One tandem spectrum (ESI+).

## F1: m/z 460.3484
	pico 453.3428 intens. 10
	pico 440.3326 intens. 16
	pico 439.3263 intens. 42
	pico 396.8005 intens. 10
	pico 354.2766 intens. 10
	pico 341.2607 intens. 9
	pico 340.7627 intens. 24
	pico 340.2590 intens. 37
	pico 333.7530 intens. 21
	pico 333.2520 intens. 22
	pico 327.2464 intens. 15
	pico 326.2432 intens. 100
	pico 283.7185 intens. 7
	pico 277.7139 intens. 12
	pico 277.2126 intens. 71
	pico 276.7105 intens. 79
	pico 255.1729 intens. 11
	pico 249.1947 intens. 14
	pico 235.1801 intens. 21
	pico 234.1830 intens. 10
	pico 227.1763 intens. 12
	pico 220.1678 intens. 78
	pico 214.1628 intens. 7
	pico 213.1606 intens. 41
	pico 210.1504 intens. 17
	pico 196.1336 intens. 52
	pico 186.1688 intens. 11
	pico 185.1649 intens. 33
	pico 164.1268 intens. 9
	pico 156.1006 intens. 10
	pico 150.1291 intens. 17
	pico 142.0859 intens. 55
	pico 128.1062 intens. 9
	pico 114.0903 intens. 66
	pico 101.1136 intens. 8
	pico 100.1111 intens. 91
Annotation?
Fragments with one fitting formula: 164.1268 C7H18NO3+, 100.1111 C6H14N+. It comes off at 566 s.

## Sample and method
Source: Photorhabdus or Xenorhabdus
Mass spectrometer: impact
Preparation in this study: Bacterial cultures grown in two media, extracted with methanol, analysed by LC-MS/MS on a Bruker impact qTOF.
Sample metadata: method: Bruker impact qTOF LC-MS/MS; extract: methanol; material: bacterial culture extract
Dataset: PhotoXeno Thai screen
Tags: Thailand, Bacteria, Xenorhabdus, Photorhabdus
